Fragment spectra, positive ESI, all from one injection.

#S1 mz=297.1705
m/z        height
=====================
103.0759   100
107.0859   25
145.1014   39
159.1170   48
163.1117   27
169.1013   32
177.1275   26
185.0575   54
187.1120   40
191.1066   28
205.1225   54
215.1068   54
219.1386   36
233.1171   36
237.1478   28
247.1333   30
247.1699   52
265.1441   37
Likely formula C16H24O5 ([M+H]+, ion C16H25O5+). Retention time: 5.2 min.
Fragment ions: 265.1441 C15H21O4+ | 247.1333 C15H19O3+ | 233.1171 C14H17O3+ | 219.1386 C14H19O2+ | 215.1068 C14H15O2+ | 205.1225 C13H17O2+ | 191.1066 C12H15O2+ | 187.1120 C13H15O+ | 177.1275 C12H17O+ | 169.1013 C13H13+ | 163.1117 C11H15O+ | 159.1170 C12H15+ | 145.1014 C11H13+ | 107.0859 C8H11+ | 103.0759 C5H11O2+

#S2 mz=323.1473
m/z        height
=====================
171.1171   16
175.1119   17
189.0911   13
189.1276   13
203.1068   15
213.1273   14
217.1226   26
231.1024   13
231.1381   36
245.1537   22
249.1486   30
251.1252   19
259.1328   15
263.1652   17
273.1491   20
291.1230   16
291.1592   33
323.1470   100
Best ion formula, uncertain: C15H24NaO6+. A better scan would help confirm this. Retention time: 5.2 min.
Fragment ions: 323.1470 C15H24NaO6+ (precursor) | 291.1230 C14H20NaO5+ | 259.1328 C14H20NaO3+ | 251.1252 C12H20NaO4+ | 245.1537 C14H22NaO2+ | 231.1381 C15H19O2+ | 231.1024 C14H15O3+ | 217.1226 C14H17O2+ | 203.1068 C13H15O2+ | 189.1276 C13H17O+ | 189.0911 C12H13O2+ | 175.1119 C12H15O+ | 171.1171 C13H15+

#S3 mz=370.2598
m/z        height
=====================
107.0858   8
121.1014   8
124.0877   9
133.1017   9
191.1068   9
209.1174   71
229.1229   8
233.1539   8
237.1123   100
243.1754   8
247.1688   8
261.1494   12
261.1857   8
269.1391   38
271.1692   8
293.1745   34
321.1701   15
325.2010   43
Best ion formula, uncertain: C20H36NO5+. Retention time: 5.9 min.
Fragment ions: 325.2010 C18H29O5+ | 293.1745 C17H25O4+ | 271.1692 C18H23O2+ | 269.1391 C14H21O5+ | 261.1857 C17H25O2+ | 243.1754 C17H23O+ | 209.1174 C12H17O3+ | 191.1068 C12H15O2+ | 133.1017 C10H13+ | 121.1014 C9H13+ | 107.0858 C8H11+

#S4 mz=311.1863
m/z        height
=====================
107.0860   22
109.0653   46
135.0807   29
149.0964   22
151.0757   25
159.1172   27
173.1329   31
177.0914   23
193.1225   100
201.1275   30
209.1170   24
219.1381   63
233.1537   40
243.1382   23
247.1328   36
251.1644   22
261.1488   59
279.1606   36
Likely formula C17H26O5 ([M+H]+, ion C17H27O5+). Retention time: 5.2 min.
Fragment ions: 279.1606 C16H23O4+ | 261.1488 C16H21O3+ | 251.1644 C15H23O3+ | 247.1328 C15H19O3+ | 243.1382 C16H19O2+ | 233.1537 C15H21O2+ | 219.1381 C14H19O2+ | 201.1275 C14H17O+ | 193.1225 C12H17O2+ | 177.0914 C11H13O2+ | 173.1329 C13H17+ | 159.1172 C12H15+ | 151.0757 C9H11O2+ | 149.0964 C10H13O+ | 135.0807 C9H11O+ | 109.0653 C7H9O+ | 107.0860 C8H11+

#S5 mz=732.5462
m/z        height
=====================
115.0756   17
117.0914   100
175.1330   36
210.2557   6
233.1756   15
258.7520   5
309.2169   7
[M+NH4]+ of C36H74O13, probably PPG (12), CC(O)COC(C)COC(C)COC(C)COC(C)COC(C)COC(C)COC(C)COC(C)COC(C)COC(C)COC(C)CO. Class: Organooxygen compounds. Retention time: 5.5 min.
Structure candidates for C36H74O13 [M+NH4]+, most likely first: PPG (12), CC(O)COC(C)COC(C)COC(C)COC(C)COC(C)COC(C)COC(C)COC(C)COC(C)COC(C)COC(C)CO (77%) | none of these (23%)
Fragment ions: 233.1756 C12H25O4+ | 175.1330 C9H19O3+ | 117.0914 C6H13O2+ | 115.0756 C6H11O2+

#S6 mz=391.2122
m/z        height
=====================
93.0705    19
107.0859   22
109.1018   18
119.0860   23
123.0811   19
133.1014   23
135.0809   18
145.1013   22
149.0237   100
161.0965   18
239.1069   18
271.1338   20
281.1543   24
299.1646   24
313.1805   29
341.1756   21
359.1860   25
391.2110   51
Likely formula C22H30O6 ([M+H]+, ion C22H31O6+). Retention time: 5.1 min.
Fragment ions: 391.2110 C22H31O6+ (precursor) | 359.1860 C21H27O5+ | 341.1756 C21H25O4+ | 313.1805 C20H25O3+ | 299.1646 C19H23O3+ | 281.1543 C19H21O2+ | 271.1338 C17H19O3+ | 161.0965 C11H13O+ | 149.0237 C8H5O3+ | 145.1013 C11H13+ | 135.0809 C9H11O+ | 133.1014 C10H13+ | 123.0811 C8H11O+ | 119.0860 C9H11+ | 109.1018 C8H13+ | 107.0859 C8H11+ | 93.0705 C7H9+

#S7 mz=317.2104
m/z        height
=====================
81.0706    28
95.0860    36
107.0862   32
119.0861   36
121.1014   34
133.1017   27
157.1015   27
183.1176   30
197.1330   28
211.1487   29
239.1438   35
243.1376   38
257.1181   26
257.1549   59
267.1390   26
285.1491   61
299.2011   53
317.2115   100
The ion is C20H29O3+. Retention time: 5.6 min.
Fragment ions: 317.2115 C20H29O3+ (precursor) | 299.2011 C20H27O2+ | 257.1549 C17H21O2+ | 239.1438 C17H19O+ | 211.1487 C16H19+ | 197.1330 C15H17+ | 183.1176 C14H15+ | 157.1015 C12H13+ | 133.1017 C10H13+ | 121.1014 C9H13+ | 119.0861 C9H11+ | 107.0862 C8H11+ | 95.0860 C7H11+ | 81.0706 C6H9+

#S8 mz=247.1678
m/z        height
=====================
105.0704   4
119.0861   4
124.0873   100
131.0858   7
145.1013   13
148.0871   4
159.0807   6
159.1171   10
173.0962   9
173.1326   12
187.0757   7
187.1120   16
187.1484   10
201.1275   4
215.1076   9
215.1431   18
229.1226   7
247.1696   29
The ion is C16H23O2+. Retention time: 5.2 min.

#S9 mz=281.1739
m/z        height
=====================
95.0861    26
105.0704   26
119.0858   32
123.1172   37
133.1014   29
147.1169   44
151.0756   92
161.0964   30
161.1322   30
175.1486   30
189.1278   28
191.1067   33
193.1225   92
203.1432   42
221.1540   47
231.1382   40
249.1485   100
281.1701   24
Best ion formula, uncertain: C16H25O4+. A better scan would help confirm this. Retention time: 5.7 min.
Fragment ions: 249.1485 C15H21O3+ | 231.1382 C15H19O2+ | 221.1540 C14H21O2+ | 203.1432 C14H19O+ | 193.1225 C12H17O2+ | 191.1067 C12H15O2+ | 189.1278 C13H17O+ | 175.1486 C13H19+ | 161.0964 C11H13O+ | 151.0756 C9H11O2+ | 147.1169 C11H15+ | 133.1014 C10H13+ | 123.1172 C9H15+ | 119.0858 C9H11+ | 105.0704 C8H9+ | 95.0861 C7H11+

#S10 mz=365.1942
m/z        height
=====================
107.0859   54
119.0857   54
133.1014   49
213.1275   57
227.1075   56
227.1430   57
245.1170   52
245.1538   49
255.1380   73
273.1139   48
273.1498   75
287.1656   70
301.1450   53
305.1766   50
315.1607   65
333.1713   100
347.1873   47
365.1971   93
Best ion formula, uncertain: C20H29O6+. A better scan would help confirm this. Retention time: 5.0 min.
Fragment ions: 365.1971 C20H29O6+ (precursor) | 347.1873 C20H27O5+ | 333.1713 C19H25O5+ | 315.1607 C19H23O4+ | 305.1766 C18H25O4+ | 301.1450 C18H21O4+ | 287.1656 C18H23O3+ | 273.1498 C17H21O3+ | 255.1380 C17H19O2+ | 245.1538 C16H21O2+ | 245.1170 C15H17O3+ | 227.1430 C16H19O+ | 213.1275 C15H17O+ | 133.1014 C10H13+ | 119.0857 C9H11+ | 107.0859 C8H11+

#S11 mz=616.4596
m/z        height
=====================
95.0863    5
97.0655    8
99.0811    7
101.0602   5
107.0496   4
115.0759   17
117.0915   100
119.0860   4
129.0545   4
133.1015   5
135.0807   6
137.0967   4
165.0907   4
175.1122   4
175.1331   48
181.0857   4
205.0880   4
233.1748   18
Likely PPG (10), CC(O)COC(C)COC(C)COC(C)COC(C)COC(C)COC(C)COC(C)COC(C)COC(C)CO or a close isomer (C30H62O11, [M+NH4]+). Class: Organooxygen compounds. Retention time: 5.0 min.
Structure candidates for C30H62O11 [M+NH4]+, most likely first: PPG (10), CC(O)COC(C)COC(C)COC(C)COC(C)COC(C)COC(C)COC(C)COC(C)COC(C)CO (21%) | none of these (79%)
Fragment ions: 233.1748 C12H25O4+ | 175.1331 C9H19O3+ | 175.1122 C12H15O+ | 137.0967 C9H13O+ | 135.0807 C9H11O+ | 133.1015 C10H13+ | 119.0860 C9H11+ | 117.0915 C6H13O2+ | 115.0759 C6H11O2+ | 101.0602 C5H9O2+ | 99.0811 C6H11O+ | 97.0655 C6H9O+ | 95.0863 C7H11+

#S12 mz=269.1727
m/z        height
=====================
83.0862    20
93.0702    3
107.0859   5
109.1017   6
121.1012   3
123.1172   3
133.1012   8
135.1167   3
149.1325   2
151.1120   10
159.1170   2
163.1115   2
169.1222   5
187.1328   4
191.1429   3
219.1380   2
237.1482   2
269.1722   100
Likely formula C13H26O4 ([M+Na]+, ion C13H26NaO4+). Another ion of the same compound would help confirm this. Retention time: 5.7 min.
Fragment ions: 269.1722 C13H26NaO4+ (precursor) | 237.1482 C12H22NaO3+ | 191.1429 C13H19O+ | 187.1328 C10H19O3+ | 169.1222 C10H17O2+ | 159.1170 C12H15+ | 151.1120 C10H15O+ | 149.1325 C11H17+ | 135.1167 C10H15+ | 133.1012 C10H13+ | 123.1172 C9H15+ | 121.1012 C9H13+ | 109.1017 C8H13+ | 107.0859 C8H11+ | 93.0702 C7H9+ | 83.0862 C6H11+

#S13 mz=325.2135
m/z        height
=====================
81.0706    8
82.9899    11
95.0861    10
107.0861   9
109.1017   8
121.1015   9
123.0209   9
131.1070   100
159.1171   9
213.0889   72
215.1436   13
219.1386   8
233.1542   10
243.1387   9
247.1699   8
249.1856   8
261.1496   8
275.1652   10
Best ion formula, uncertain: C22H29O2+. Retention time: 5.8 min.
Fragment ions: 249.1856 C16H25O2+ | 247.1699 C16H23O2+ | 243.1387 C16H19O2+ | 233.1542 C15H21O2+ | 219.1386 C14H19O2+ | 215.1436 C15H19O+ | 159.1171 C12H15+ | 131.1070 C7H15O2+ | 121.1015 C9H13+ | 109.1017 C8H13+ | 107.0861 C8H11+ | 95.0861 C7H11+ | 81.0706 C6H9+

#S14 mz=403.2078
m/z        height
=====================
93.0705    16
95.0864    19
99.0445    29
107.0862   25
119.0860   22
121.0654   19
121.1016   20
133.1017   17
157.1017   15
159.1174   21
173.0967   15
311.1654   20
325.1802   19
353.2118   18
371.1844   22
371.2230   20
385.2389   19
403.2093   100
Best ion formula, uncertain: C21H32NaO6+. Retention time: 5.5 min.
Fragment ions: 403.2093 C21H32NaO6+ (precursor) | 371.1844 C20H28NaO5+ | 311.1654 C20H23O3+ | 173.0967 C12H13O+ | 159.1174 C12H15+ | 157.1017 C12H13+ | 133.1017 C10H13+ | 121.1016 C9H13+ | 121.0654 C8H9O+ | 119.0860 C9H11+ | 107.0862 C8H11+ | 99.0445 C5H7O2+ | 95.0864 C7H11+ | 93.0705 C7H9+

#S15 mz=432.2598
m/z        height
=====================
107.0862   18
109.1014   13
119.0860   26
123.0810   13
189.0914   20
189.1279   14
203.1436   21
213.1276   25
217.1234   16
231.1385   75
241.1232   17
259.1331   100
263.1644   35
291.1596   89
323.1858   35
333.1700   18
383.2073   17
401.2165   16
Likely formula C21H34O8 ([M+NH4]+, ion C21H38NO8+). A better scan would help confirm this. Retention time: 5.6 min.
Fragment ions: 383.2073 C20H31O7+ | 333.1700 C19H25O5+ | 323.1858 C18H27O5+ | 231.1385 C15H19O2+ | 217.1234 C14H17O2+ | 213.1276 C15H17O+ | 203.1436 C14H19O+ | 189.1279 C13H17O+ | 189.0914 C12H13O2+ | 123.0810 C8H11O+ | 119.0860 C9H11+ | 109.1014 C8H13+ | 107.0862 C8H11+

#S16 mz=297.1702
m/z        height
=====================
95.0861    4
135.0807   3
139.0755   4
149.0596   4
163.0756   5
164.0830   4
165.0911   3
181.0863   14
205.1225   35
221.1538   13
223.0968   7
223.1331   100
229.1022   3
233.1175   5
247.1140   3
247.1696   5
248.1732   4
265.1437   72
Likely formula C16H24O5 ([M+H]+, ion C16H25O5+). Retention time: 5.8 min.
Fragment ions: 265.1437 C15H21O4+ | 233.1175 C14H17O3+ | 223.1331 C13H19O3+ | 223.0968 C12H15O4+ | 221.1538 C14H21O2+ | 205.1225 C13H17O2+ | 181.0863 C10H13O3+ | 163.0756 C10H11O2+

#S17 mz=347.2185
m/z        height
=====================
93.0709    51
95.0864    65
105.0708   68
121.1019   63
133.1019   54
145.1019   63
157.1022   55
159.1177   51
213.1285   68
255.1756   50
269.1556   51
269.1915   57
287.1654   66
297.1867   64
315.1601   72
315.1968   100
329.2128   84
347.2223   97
Best ion formula, uncertain: C19H32NaO4+. Another ion of the same compound would help confirm this. Retention time: 5.6 min.
Fragment ions: 347.2223 C19H32NaO4+ (precursor) | 269.1915 C19H25O+ | 255.1756 C18H23O+ | 159.1177 C12H15+ | 157.1022 C12H13+ | 145.1019 C11H13+ | 133.1019 C10H13+ | 121.1019 C9H13+ | 105.0708 C8H9+ | 95.0864 C7H11+ | 93.0709 C7H9+

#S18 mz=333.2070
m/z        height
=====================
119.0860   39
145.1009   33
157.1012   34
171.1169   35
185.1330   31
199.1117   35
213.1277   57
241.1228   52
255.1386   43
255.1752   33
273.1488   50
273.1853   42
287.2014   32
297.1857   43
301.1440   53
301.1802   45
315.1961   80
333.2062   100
Likely formula C20H28O4 ([M+H]+, ion C20H29O4+). Retention time: 5.2 min.
Fragment ions: 333.2062 C20H29O4+ (precursor) | 315.1961 C20H27O3+ | 301.1802 C19H25O3+ | 297.1857 C20H25O2+ | 287.2014 C19H27O2+ | 273.1853 C18H25O2+ | 273.1488 C17H21O3+ | 255.1752 C18H23O+ | 255.1386 C17H19O2+ | 213.1277 C15H17O+ | 199.1117 C14H15O+ | 185.1330 C14H17+ | 171.1169 C13H15+ | 157.1012 C12H13+ | 145.1009 C11H13+ | 119.0860 C9H11+

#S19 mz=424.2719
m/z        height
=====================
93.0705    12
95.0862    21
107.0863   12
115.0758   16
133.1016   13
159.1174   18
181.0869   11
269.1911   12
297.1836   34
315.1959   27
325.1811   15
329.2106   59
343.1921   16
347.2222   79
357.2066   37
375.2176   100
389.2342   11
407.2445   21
By mass alone: 159.1174 C12H15+, 133.1016 C10H13+, 107.0863 C8H11+, 95.0862 C7H11+, 93.0705 C7H9+. Retention time: 5.7 min.

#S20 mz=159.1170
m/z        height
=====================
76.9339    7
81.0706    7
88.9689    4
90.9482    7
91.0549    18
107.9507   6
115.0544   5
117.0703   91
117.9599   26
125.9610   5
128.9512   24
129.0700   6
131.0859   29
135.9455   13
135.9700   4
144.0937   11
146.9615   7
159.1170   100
The ion is C12H15+. A better scan would help confirm this. Retention time: 5.5 min.
Fragment ions: 159.1170 C12H15+ (precursor) | 144.0937 C11H12+• | 131.0859 C10H11+ | 129.0700 C10H9+ | 117.0703 C9H9+ | 115.0544 C9H7+ | 91.0549 C7H7+ | 81.0706 C6H9+

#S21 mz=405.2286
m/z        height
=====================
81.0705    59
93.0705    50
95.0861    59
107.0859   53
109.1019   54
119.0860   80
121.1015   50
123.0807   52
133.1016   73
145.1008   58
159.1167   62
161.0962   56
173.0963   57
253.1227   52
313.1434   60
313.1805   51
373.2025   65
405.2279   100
Best ion formula, uncertain: C23H33O6+. Retention time: 5.1 min.
Fragment ions: 405.2279 C23H33O6+ (precursor) | 373.2025 C22H29O5+ | 313.1805 C20H25O3+ | 173.0963 C12H13O+ | 161.0962 C11H13O+ | 159.1167 C12H15+ | 133.1016 C10H13+ | 123.0807 C8H11O+ | 121.1015 C9H13+ | 119.0860 C9H11+ | 109.1019 C8H13+ | 107.0859 C8H11+ | 95.0861 C7H11+ | 93.0705 C7H9+ | 81.0705 C6H9+

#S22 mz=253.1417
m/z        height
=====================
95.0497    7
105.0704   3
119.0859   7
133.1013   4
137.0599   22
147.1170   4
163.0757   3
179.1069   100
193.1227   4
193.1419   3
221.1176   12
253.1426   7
Likely formula C14H20O4 ([M+H]+, ion C14H21O4+). Retention time: 5.3 min.
Fragment ions: 253.1426 C14H21O4+ (precursor) | 221.1176 C13H17O3+ | 193.1227 C12H17O2+ | 179.1069 C11H15O2+ | 137.0599 C8H9O2+ | 133.1013 C10H13+ | 119.0859 C9H11+ | 95.0497 C6H7O+

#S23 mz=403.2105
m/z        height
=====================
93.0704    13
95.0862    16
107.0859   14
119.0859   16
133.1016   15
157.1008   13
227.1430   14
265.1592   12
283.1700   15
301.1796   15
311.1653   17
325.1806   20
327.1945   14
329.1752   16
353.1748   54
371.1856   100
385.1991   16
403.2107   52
Candidate ion formulas, none certain: C23H31O6+ (score 0.88, explains 87%). Under C23H31O6+: fragment formulas: 371.1856 C22H27O5+, 353.1748 C22H25O4+, 329.1752 C20H25O4+, 325.1806 C21H25O3+, 311.1653 C20H23O3+, 301.1796 C19H25O3+, 283.1700 C19H23O2+, 265.1592 C19H21O+, 227.1430 C16H19O+, 133.1016 C10H13+, 119.0859 C9H11+, 107.0859 C8H11+, 95.0862 C7H11+, 93.0704 C7H9+. Neutral losses: CH4O to 371.1856. Retention time: 5.1 min.

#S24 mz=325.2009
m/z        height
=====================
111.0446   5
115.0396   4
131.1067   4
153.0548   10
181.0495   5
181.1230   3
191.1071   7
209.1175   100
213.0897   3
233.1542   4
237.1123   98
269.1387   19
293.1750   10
Best ion formula, uncertain: C18H29O5+. Retention time: 5.9 min.
Fragment ions: 293.1750 C17H25O4+ | 269.1387 C14H21O5+ | 237.1123 C13H17O4+ | 209.1175 C12H17O3+ | 191.1071 C12H15O2+ | 181.0495 C9H9O4+ | 153.0548 C8H9O3+ | 111.0446 C6H7O2+

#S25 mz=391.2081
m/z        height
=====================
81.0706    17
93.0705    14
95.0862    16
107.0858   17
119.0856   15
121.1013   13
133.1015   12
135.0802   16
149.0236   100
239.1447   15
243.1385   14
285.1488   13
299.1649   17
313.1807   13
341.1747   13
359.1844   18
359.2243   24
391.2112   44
Neutral losses: CH4O to 359.1844. By mass alone: 133.1015 C10H13+, 121.1013 C9H13+, 119.0856 C9H11+, 107.0858 C8H11+, 95.0862 C7H11+, 93.0705 C7H9+, 81.0706 C6H9+. Retention time: 5.4 min.

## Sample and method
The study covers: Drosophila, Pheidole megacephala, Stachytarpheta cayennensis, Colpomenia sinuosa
Acquired on: Q Exactive
Latitude and longitude as deposited: 21.64 N, 158.06 W
Extract: methanol (100%)
Method: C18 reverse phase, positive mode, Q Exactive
Material: seawater dissolved organic matter
Title: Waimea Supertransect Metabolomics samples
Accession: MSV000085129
